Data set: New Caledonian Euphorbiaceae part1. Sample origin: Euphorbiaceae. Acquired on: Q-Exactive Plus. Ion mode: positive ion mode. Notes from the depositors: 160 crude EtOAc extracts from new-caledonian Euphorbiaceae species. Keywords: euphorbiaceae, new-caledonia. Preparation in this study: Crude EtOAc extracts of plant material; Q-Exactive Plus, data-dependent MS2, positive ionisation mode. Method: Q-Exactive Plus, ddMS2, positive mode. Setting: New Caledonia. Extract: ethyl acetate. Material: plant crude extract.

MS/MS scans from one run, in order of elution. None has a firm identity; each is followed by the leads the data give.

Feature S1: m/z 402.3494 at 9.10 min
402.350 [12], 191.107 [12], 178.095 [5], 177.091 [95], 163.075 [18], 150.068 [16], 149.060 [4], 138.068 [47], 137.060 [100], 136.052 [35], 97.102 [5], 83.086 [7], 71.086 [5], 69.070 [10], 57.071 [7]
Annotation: Low-mass fragments fit 97.102 C7H13+, 83.086 C6H11+, 69.070 C5H9+, 57.071 C4H9+. No confident formula. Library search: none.

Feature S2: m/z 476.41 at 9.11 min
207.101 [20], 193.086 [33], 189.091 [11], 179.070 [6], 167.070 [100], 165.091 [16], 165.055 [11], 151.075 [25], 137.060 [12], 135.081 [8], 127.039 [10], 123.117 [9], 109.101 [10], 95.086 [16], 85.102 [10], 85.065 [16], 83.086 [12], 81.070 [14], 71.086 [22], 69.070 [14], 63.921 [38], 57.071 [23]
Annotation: Low-mass fragments fit 109.101 C8H13+, 95.086 C7H11+, 85.102 C6H13+, 85.065 C5H9O+, 83.086 C6H11+, 81.070 C6H9+, 71.086 C5H11+, 69.070 C5H9+, 57.071 C4H9+. No confident formula. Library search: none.

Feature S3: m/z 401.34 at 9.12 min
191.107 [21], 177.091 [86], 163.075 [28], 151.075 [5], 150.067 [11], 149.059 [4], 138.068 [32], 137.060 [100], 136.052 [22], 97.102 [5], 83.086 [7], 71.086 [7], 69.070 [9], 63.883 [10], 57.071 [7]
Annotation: Low-mass fragments fit 97.102 C7H13+, 83.086 C6H11+, 71.086 C5H11+, 69.070 C5H9+, 57.071 C4H9+. No confident formula. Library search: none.

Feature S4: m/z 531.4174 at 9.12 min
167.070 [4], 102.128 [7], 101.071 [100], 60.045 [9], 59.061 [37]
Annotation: Low-mass fragments fit 102.128 C6H16N+, 101.071 C4H9N2O+, 60.045 C2H6NO+, 59.061 C2H7N2+. No confident formula. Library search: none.

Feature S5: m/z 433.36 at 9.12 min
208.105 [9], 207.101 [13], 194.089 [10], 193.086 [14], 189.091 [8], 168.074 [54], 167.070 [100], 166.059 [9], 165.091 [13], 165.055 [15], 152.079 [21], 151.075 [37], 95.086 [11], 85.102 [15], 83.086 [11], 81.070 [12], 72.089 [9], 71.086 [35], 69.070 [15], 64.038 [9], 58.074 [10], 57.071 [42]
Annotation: Low-mass fragments fit 95.086 C7H11+, 85.102 C6H13+, 83.086 C6H11+, 81.070 C6H9+, 71.086 C5H11+, 69.070 C5H9+, 57.071 C4H9+. No confident formula. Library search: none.

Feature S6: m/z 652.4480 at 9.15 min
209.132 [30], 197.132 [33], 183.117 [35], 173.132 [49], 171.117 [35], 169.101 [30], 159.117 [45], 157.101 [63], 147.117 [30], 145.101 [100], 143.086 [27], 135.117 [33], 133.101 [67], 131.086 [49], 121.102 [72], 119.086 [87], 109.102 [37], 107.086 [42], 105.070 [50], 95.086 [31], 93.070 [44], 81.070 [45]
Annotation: Low-mass fragments fit 173.132 C13H17+, 171.117 C13H15+, 169.101 C13H13+, 159.117 C12H15+, 157.101 C12H13+, 145.101 C11H13+, 143.086 C11H11+, 131.086 C10H11+, 119.086 C9H11+, 109.102 C8H13+, 107.086 C8H11+, 105.070 C8H9+, 95.086 C7H11+, 93.070 C7H9+, 81.070 C6H9+. No confident formula. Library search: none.

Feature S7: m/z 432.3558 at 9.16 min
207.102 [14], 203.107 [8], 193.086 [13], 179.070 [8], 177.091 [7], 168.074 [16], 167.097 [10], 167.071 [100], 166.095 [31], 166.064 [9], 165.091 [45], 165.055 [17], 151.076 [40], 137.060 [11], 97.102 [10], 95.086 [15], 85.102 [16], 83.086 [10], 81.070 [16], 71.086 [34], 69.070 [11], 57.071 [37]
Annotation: Low-mass fragments fit 97.102 C7H13+, 95.086 C7H11+, 85.102 C6H13+, 83.086 C6H11+, 81.070 C6H9+, 71.086 C5H11+, 69.070 C5H9+, 57.071 C4H9+. No confident formula. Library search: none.

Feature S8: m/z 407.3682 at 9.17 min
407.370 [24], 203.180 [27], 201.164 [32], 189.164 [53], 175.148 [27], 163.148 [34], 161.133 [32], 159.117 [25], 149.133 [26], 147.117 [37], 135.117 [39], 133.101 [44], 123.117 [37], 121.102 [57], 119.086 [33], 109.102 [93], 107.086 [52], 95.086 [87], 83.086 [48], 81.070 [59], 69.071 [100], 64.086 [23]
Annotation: Low-mass fragments fit 163.148 C12H19+, 161.133 C12H17+, 159.117 C12H15+, 149.133 C11H17+, 119.086 C9H11+, 109.102 C8H13+, 107.086 C8H11+, 95.086 C7H11+, 83.086 C6H11+, 81.070 C6H9+, 69.071 C5H9+. No confident formula. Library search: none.

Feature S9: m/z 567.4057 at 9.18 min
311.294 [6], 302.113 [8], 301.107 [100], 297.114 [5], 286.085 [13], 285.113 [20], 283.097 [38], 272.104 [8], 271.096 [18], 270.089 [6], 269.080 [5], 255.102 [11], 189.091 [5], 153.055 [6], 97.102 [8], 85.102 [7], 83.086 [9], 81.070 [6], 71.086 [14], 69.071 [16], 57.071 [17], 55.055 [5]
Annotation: Low-mass fragments fit 97.102 C7H13+, 85.102 C6H13+, 83.086 C6H11+, 81.070 C6H9+, 71.086 C5H11+, 69.071 C5H9+, 57.071 C4H9+. No confident formula. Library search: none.

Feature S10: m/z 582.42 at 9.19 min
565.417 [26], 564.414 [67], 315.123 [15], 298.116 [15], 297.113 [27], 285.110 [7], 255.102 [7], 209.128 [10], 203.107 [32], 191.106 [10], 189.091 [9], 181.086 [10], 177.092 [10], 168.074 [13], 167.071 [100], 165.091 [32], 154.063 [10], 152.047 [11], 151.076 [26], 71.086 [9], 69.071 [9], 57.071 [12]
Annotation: Best ion formula, uncertain: C37H57O5+. The selected precursor is its M+1 isotope peak.

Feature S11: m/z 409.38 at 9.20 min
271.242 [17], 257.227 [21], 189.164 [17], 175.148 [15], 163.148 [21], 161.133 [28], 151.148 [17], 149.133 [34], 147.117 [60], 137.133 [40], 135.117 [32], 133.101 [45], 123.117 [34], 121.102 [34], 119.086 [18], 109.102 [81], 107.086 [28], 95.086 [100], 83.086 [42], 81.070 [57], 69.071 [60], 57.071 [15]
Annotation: Low-mass fragments fit 163.148 C12H19+, 161.133 C12H17+, 151.148 C11H19+, 149.133 C11H17+, 137.133 C10H17+, 119.086 C9H11+, 109.102 C8H13+, 107.086 C8H11+, 95.086 C7H11+, 83.086 C6H11+, 81.070 C6H9+, 69.071 C5H9+, 57.071 C4H9+. No confident formula. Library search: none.

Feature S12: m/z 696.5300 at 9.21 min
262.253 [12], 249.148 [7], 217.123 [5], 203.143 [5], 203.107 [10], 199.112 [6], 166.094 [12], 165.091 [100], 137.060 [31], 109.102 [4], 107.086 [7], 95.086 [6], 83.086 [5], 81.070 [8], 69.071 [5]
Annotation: Low-mass fragments fit 107.086 C8H11+, 95.086 C7H11+, 81.070 C6H9+, 69.071 C5H9+. No confident formula. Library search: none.

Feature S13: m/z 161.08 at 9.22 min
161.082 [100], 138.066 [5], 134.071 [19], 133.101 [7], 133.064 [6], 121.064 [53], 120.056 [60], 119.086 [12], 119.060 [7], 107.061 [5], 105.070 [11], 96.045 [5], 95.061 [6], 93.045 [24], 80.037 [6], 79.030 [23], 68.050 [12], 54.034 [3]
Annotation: Low-mass fragments fit 107.061 C6H7N2+, 96.045 C5H6NO+, 95.061 C5H7N2+, 93.045 C5H5N2+, 79.030 C4H3N2+, 68.050 C4H6N+, 54.034 C3H4N+. No confident formula. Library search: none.

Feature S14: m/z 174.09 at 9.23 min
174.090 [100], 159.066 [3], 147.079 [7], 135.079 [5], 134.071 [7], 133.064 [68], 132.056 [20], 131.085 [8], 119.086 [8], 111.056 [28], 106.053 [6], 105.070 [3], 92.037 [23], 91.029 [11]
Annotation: Low-mass fragments fit 134.071 C7H8N3+, 132.056 C7H6N3+, 131.085 C10H11+, 119.086 C9H11+. No confident formula. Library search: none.

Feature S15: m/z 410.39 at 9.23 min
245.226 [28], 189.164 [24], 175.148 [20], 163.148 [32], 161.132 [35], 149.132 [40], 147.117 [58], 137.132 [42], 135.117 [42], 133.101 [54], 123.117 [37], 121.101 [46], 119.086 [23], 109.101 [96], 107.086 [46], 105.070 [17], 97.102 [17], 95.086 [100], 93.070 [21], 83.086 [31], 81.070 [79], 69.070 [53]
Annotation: Low-mass fragments fit 163.148 C12H19+, 161.132 C12H17+, 149.132 C11H17+, 137.132 C10H17+, 119.086 C9H11+, 109.101 C8H13+, 107.086 C8H11+, 105.070 C8H9+, 97.102 C7H13+, 95.086 C7H11+, 93.070 C7H9+, 83.086 C6H11+, 81.070 C6H9+, 69.070 C5H9+. No confident formula. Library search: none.
